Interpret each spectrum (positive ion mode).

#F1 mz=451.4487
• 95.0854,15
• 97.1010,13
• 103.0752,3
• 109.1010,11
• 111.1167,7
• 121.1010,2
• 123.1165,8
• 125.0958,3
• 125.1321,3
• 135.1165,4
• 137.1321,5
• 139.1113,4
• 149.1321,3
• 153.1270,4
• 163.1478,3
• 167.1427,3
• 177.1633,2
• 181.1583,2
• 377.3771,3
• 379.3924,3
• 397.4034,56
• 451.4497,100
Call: Ion formula probably C30H59O2+. Another ion of the same compound would help confirm this. RT 3661 s.
Peak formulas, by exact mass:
451.4497: C30H59O2+ (precursor)
397.4034: C26H53O2+
379.3924: C26H51O+
377.3771: C26H49O+
167.1427: C11H19O+
163.1478: C12H19+
153.1270: C10H17O+
149.1321: C11H17+
139.1113: C9H15O+
137.1321: C10H17+
135.1165: C10H15+
125.1321: C9H17+
125.0958: C8H13O+
123.1165: C9H15+
121.1010: C9H13+
111.1167: C8H15+
109.1010: C8H13+
103.0752: C5H11O2+
97.1010: C7H13+
95.0854: C7H11+

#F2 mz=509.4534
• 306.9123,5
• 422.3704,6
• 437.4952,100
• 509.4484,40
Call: Ion formula probably C32H61O4+. A better scan would help confirm this. Much of the strong signal is not assigned to this ion. RT 3724 s.

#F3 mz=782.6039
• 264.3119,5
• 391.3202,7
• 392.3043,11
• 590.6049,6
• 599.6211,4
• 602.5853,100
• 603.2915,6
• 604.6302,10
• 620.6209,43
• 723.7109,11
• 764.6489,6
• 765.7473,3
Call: Ion formula probably C45H85NO7P+. RT 3691 s.
Peak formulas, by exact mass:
602.5853: C40H76NO2+
391.3202: C25H43O3+

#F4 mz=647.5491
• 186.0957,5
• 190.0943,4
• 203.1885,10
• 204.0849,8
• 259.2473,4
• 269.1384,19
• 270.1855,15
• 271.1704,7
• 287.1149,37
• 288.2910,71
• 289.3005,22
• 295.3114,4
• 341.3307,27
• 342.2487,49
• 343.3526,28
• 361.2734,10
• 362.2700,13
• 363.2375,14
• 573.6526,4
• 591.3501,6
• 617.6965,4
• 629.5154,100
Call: Ion formula probably C41H73O5+. The selected precursor is its M+2 isotope peak. RT 3695 s.

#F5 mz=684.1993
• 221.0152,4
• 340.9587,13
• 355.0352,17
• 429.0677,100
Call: Likely siloxane background ion. A better scan would help confirm this. RT 3669 s.

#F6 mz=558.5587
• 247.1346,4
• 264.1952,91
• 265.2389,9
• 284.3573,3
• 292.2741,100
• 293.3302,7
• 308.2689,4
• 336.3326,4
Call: Likely the lipid Cer 38:1;O2 (C38H75NO3, [M+H-2H2O]+). A better scan would help confirm this. RT 3692 s.

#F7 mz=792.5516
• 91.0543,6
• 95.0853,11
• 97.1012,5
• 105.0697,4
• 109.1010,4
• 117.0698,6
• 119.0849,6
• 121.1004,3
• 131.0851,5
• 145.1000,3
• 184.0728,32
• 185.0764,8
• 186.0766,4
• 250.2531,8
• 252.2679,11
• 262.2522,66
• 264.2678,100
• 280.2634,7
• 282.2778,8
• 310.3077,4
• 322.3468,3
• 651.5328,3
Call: Ion formula probably C45H79NO8P+. A better scan would help confirm this. RT 3733 s.
Peak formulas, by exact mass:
282.2778: C18H36NO+
280.2634: C18H34NO+
264.2678: C18H34N+
262.2522: C18H32N+
252.2679: C17H34N+
250.2531: C17H32N+
184.0728: C5H15NO4P+
131.0851: C10H11+
119.0849: C9H11+
117.0698: C9H9+
105.0697: C8H9+
97.1012: C7H13+
95.0853: C7H11+
91.0543: C7H7+

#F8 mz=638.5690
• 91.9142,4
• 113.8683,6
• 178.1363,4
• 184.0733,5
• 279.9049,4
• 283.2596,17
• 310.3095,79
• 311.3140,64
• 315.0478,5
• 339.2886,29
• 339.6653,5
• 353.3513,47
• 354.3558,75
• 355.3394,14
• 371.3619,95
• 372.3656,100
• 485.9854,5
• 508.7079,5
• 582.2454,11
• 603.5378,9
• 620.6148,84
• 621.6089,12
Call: Ion formula probably C39H76NO5+. RT 3683 s.

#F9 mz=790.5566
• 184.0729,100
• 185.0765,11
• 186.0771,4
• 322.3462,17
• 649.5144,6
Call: C42H81NO10P+; most likely C42H80NO10P as [M+H]+. No structure assigned. Class: Glycerophospholipids. A better scan would help confirm this. RT 3741 s.
Peak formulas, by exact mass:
649.5144: C36H74O7P+
322.3462: C22H44N+
184.0729: C5H15NO4P+

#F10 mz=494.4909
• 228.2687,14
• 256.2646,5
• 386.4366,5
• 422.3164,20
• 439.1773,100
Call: The ion is C32H64NO2+. A better scan would help confirm this. Much of the strong signal is not assigned to this ion. RT 3725 s.

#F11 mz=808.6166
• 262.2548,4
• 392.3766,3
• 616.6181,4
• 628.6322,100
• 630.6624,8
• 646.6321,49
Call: Ion formula probably C47H87NO7P+. A better scan would help confirm this. RT 3694 s.

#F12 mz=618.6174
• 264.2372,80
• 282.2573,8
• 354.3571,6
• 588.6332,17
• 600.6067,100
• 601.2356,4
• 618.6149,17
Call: Ion formula probably C41H80NO2+. RT 3743 s.
Peak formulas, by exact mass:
618.6149: C41H80NO2+ (precursor)
600.6067: C41H78NO+

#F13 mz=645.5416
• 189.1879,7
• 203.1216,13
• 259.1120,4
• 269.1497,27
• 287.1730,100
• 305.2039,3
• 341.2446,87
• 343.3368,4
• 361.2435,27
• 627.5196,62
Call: Ion formula probably C41H73O5+. A better scan would help confirm this. Much of the strong signal is not assigned to this ion. RT 3687 s.

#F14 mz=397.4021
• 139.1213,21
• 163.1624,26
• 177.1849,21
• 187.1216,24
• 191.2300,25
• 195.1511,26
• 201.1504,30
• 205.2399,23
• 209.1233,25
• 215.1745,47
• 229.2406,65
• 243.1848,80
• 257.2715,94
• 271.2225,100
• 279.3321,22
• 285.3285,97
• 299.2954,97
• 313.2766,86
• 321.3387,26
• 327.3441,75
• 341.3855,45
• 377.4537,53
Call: Ion formula probably C26H53O2+. Much of the strong signal is not assigned to this ion. RT 3663 s.

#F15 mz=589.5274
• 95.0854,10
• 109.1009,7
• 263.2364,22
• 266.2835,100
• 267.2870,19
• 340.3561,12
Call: Ion formula probably C37H69N2O3+. Another ion of the same compound would help confirm this. RT 3716 s.
Peak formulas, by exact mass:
340.3561: C22H46NO+
266.2835: C18H36N+
263.2364: C18H31O+
109.1009: C8H13+
95.0854: C7H11+

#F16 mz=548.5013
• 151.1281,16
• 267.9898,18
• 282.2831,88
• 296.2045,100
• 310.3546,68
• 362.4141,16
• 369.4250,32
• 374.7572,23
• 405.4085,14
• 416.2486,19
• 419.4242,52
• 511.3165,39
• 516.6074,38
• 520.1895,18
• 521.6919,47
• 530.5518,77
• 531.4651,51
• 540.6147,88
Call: Ion formula probably C35H66NO3+. A better scan would help confirm this. RT 3712 s.

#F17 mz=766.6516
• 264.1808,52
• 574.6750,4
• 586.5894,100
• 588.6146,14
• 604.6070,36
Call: Likely the lipid HexCer 40:1;O2 (C46H89NO8, [M+H-H2O]+). RT 3661 s.
Peak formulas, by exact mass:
586.5894: C40H76NO+
264.1808: C12H26NO5+

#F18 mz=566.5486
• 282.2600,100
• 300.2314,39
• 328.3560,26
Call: Ion formula probably C36H72NO3+. Much of the strong signal is not assigned to this ion. RT 3692 s.

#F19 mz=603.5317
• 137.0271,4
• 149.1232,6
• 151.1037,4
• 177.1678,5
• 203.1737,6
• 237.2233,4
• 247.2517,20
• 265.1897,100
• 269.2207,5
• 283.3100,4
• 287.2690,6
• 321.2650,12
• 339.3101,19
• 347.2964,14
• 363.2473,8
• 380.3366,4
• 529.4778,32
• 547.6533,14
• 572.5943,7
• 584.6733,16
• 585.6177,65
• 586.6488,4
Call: Ion formula probably C39H71O4+. RT 3696 s.

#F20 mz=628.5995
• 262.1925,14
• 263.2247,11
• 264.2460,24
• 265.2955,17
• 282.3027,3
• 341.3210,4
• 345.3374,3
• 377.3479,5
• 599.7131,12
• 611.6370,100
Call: The ion is C42H78NO2+. A better scan would help confirm this. Much of the strong signal is not assigned to this ion. RT 3729 s.

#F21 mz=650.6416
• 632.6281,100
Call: The ion is C42H84NO3+. RT 3713 s.

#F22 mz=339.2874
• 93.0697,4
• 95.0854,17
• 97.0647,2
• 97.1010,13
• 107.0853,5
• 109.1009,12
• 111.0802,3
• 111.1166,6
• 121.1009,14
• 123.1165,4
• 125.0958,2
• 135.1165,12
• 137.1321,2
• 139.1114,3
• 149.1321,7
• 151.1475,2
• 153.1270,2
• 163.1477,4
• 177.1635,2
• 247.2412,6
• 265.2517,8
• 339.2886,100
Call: C21H39O3+; most likely C21H40O4 as [M+H-H2O]+. No structure assigned. RT 3673 s.
Peak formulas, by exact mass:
339.2886: C21H39O3+ (precursor)
265.2517: C18H33O+
247.2412: C18H31+
177.1635: C13H21+
163.1477: C12H19+
153.1270: C10H17O+
151.1475: C11H19+
149.1321: C11H17+
139.1114: C9H15O+
137.1321: C10H17+
135.1165: C10H15+
125.0958: C8H13O+
123.1165: C9H15+
121.1009: C9H13+
111.1166: C8H15+
111.0802: C7H11O+
109.1009: C8H13+
107.0853: C8H11+
97.1010: C7H13+
97.0647: C6H9O+
95.0854: C7H11+
93.0697: C7H9+

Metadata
Organism: Mus musculus
Instrument: LTQ Orbitrap Velos
Method: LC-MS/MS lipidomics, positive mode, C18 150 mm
Treatment: mock (PBS)
Material: brain cortex
Time: 1 days
Strain: C57BL/6J
Extract: MPLEx chloroform/methanol, lipid phase
Data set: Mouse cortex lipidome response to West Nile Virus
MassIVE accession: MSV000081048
